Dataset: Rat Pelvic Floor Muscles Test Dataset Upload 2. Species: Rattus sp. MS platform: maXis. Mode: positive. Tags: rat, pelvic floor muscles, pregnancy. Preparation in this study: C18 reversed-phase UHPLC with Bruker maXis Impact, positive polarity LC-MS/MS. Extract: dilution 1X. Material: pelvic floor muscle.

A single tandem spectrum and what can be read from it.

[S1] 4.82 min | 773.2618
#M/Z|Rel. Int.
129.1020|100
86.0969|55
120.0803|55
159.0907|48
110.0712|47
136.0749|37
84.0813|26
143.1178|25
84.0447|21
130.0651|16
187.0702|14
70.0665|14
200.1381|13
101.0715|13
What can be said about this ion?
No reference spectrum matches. Formula: undetermined. By mass alone: 143.1178 C7H15N2O+, 130.0651 C9H8N+, 86.0969 C5H12N+, 84.0447 C4H6NO+. Often a marker: 130.0651 (indole methylene), 86.0969 (leucine or isoleucine immonium), 84.0447 (glutamate or glutamine fragment); isomers are possible.
